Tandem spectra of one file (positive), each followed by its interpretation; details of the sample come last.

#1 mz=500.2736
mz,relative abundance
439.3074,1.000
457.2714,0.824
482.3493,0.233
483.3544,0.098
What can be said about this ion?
Best ion formula, uncertain: C23H44NNaO7P+. A better scan would help confirm this. Elutes at 7.1 min.

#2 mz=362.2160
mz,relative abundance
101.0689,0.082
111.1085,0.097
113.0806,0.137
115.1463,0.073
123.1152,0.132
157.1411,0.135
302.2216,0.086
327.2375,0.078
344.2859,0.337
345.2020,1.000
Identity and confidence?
Composition C17H32NO7+; not identified further. A better scan would help confirm this. Elutes at 6.6 min.

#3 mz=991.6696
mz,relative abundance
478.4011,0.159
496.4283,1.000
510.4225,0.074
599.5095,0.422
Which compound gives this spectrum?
Composition C48H101N2O14P2+; not identified further. A better scan would help confirm this. (p = 0.96). Elutes at 7.6 min.
Fragment ions: 478.4011 C26H57NO4P+

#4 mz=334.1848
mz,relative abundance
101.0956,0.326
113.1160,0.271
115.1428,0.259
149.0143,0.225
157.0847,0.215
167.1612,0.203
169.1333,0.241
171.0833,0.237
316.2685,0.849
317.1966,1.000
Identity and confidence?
Composition C15H28NO7+; not identified further. A better scan would help confirm this. Elutes at 7.0 min.

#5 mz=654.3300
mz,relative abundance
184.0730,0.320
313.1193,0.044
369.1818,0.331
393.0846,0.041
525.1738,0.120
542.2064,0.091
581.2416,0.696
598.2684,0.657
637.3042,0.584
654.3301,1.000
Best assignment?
Best ion formula, uncertain: C33H54NO8P2+. A better scan would help confirm this. (p = 0.77). Elutes at 7.9 min.
Fragment ions: 184.0730 C5H15NO4P+; 313.1193 C15H22O5P+; 369.1818 C19H30O5P+; 393.0846 C15H23O8P2+; 542.2064 C25H38NO8P2+; 581.2416 C29H43O8P2+ (C4H11N lost); 598.2684 C29H46NO8P2+ (C4H8 lost); 637.3042 C33H51O8P2+ (NH3 lost); 654.3301 precursor

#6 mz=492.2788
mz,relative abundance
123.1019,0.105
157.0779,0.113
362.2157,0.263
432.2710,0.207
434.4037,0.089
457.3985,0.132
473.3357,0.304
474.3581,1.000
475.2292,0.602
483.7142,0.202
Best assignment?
Composition C23H42NO10+; not identified further. A better scan would help confirm this. Elutes at 7.2 min.

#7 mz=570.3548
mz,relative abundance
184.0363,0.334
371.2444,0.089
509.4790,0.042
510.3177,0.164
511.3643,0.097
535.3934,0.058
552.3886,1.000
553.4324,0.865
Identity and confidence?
Best ion formula, uncertain: C30H53NO7P+. A better scan would help confirm this. Much of the strong signal is not assigned to this ion. Elutes at 7.1 min.

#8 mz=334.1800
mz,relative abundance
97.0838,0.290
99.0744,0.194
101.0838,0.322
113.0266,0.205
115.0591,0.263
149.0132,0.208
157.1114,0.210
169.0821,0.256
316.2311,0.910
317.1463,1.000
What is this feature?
No confident formula. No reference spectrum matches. Elutes at 6.9 min.

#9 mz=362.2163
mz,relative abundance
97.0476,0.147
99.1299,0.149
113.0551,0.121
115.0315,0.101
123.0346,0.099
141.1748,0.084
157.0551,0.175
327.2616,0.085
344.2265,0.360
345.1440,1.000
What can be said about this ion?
Composition C17H32NO7+; not identified further. A better scan would help confirm this. Elutes at 7.0 min.

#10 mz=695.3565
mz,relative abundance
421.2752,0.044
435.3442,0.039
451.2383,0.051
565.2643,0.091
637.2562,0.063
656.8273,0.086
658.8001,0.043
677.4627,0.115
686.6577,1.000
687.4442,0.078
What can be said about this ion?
Best ion formula, uncertain: C35H57N2O8P2+. Another ion of the same compound would help confirm this. Much of the strong signal is not assigned to this ion. Elutes at 7.9 min.

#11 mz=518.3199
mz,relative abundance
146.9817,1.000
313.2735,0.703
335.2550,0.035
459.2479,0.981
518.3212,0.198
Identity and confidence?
Tentatively the lipid LPC 16:0 (C24H50NO7P, [M+Na]+). (p = 0.64). Elutes at 7.3 min.
Fragment ions: 146.9817 C2H5NaO4P+; 313.2735 C19H37O3+; 459.2479 C21H41NaO7P+ (C3H9N lost); 518.3212 precursor

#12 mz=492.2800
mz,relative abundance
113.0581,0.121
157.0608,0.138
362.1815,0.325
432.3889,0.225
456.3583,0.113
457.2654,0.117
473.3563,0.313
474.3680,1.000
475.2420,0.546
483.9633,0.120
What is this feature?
Composition C23H42NO10+; not identified further. A better scan would help confirm this. Elutes at 6.5 min.

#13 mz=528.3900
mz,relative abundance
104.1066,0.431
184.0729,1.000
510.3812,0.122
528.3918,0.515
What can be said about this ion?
Mass differences fit H2O to 510.3812. Fragments with one fitting formula: 104.1066 C5H14NO+. Possible markers: 104.1066 (choline). No confident formula. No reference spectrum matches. Elutes at 7.8 min.

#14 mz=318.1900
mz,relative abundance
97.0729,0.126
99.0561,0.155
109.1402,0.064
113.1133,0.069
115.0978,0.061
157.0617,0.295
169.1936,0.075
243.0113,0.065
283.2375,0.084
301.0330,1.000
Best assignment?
Composition C15H28NO6+; not identified further. A better scan would help confirm this. Much of the strong signal is not assigned to this ion. Elutes at 7.1 min.

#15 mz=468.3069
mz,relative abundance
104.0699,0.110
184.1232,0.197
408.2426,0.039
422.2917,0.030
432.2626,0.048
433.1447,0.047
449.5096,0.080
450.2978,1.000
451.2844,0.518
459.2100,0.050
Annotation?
Best ion formula, uncertain: C22H47NO7P+. Likely class: Glycerophospholipids. A better scan would help confirm this. (p = 0.78). Elutes at 6.5 min.
Fragment ions: 104.0699 C4H10NO2+; 450.2978 C22H45NO6P+ (H2O lost)

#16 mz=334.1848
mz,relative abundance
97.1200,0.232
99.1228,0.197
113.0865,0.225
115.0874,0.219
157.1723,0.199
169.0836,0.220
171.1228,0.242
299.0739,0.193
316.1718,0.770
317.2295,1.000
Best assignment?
Composition C15H28NO7+; not identified further. A better scan would help confirm this. Elutes at 6.6 min.

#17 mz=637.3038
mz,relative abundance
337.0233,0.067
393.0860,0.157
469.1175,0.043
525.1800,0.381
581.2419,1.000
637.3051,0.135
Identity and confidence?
Best ion formula, uncertain: C33H51O8P2+. Another ion of the same compound would help confirm this. (p = 0.64). Elutes at 7.9 min.
Fragment ions: 337.0233 C11H15O8P2+; 393.0860 C15H23O8P2+; 469.1175 C21H27O8P2+; 525.1800 C25H35O8P2+; 581.2419 C29H43O8P2+ (C4H8 lost); 637.3051 precursor

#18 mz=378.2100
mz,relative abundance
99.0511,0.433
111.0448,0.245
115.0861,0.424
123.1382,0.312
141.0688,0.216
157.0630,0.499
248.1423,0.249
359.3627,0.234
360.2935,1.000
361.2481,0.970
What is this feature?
Fragments with one fitting formula: 115.0861 C5H11N2O+. No confident formula. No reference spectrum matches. Elutes at 7.7 min.

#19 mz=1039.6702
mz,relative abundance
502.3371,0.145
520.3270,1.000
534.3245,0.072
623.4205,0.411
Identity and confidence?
Best ion formula, uncertain: C52H101N2O14P2+. A better scan would help confirm this. Much of the strong signal is not assigned to this ion. Elutes at 6.9 min.

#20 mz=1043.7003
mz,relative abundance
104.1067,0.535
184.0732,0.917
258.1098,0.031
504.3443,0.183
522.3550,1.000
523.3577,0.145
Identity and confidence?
Composition C52H105N2O14P2+; not identified further. Likely class: Glycerophospholipids. (p = 0.99). Elutes at 7.8 min.
Fragment ions: 104.1067 C5H14NO+; 184.0732 C5H15NO4P+; 504.3443 C26H51NO6P+

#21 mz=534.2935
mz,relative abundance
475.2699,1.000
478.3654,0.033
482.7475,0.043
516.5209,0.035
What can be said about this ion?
Composition C24H50KNO7P+; not identified further. A better scan would help confirm this. Much of the strong signal is not assigned to this ion. Elutes at 7.6 min.

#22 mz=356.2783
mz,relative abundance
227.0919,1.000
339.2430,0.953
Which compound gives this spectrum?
Composition C20H38NO4+; not identified further. A better scan would help confirm this. Much of the strong signal is not assigned to this ion. Elutes at 6.4 min.

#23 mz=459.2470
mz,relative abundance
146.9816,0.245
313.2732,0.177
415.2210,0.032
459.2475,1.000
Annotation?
[M+Na]+ of C21H41O7P; a weak lead is C=COP(=O)(O)OCC(O)COC(=O)CCCCCCCCCCCCCCC or something close to it. Likely class: Glycerophospholipids. (p = 0.51). Elutes at 7.6 min.
Chance of each structure for C21H41O7P [M+Na]+: C=COP(=O)(O)OCC(O)COC(=O)CCCCCCCCCCCCCCC: 0.25; CCCCCCCCCCCCCCCC(=O)OCC(O)COP1(=O)OCCO1 (in silico): 0.10; not listed: 0.65
Fragment ions: 146.9816 C2H5NaO4P+; 313.2732 C19H37O3+; 415.2210 C19H37NaO6P+ (C2H4O lost); 459.2475 precursor

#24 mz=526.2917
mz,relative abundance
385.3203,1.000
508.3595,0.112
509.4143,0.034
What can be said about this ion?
Best ion formula, uncertain: C27H45NO7P+. A better scan would help confirm this. Elutes at 6.6 min.

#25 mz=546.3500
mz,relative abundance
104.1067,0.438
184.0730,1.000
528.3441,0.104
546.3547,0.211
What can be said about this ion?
Fragments with one fitting formula: 104.1067 C5H14NO+. Possible markers: 104.1067 (choline). Candidate ion formulas, none certain: C26H54NNaO7P+ (87% of fragment height). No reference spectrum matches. Elutes at 7.2 min.

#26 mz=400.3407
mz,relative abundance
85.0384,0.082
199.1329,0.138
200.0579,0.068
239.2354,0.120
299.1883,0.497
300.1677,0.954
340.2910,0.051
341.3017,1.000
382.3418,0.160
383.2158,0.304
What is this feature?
Composition C23H46NO4+; not identified further. Elutes at 7.3 min.

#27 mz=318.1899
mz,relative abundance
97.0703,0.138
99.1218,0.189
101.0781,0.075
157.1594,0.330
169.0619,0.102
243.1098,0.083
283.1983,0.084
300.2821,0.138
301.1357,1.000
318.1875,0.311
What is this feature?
Composition C15H28NO6+; not identified further. A better scan would help confirm this. Elutes at 6.5 min.

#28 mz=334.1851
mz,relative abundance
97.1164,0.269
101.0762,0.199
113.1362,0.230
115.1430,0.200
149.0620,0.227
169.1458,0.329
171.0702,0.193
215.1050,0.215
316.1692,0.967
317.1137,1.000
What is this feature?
Composition C15H28NO7+; not identified further. A better scan would help confirm this. Elutes at 7.4 min.

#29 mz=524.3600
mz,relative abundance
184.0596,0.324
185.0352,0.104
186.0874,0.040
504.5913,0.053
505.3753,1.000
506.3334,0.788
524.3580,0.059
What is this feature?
Best ion formula, uncertain: C26H53NO7P+. The selected precursor is its M+2 isotope peak. Elutes at 7.8 min.

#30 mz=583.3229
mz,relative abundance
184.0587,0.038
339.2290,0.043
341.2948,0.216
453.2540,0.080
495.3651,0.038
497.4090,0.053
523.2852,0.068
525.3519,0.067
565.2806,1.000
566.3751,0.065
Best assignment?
Best ion formula, uncertain: C32H48NaO8+. A better scan would help confirm this. Much of the strong signal is not assigned to this ion. Elutes at 7.4 min.

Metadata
Source: Homo sapiens
Acquired on: LTQ Velos ETD
Material: blood plasma
Method: LC-MS/MS lipidomics, positive mode
Data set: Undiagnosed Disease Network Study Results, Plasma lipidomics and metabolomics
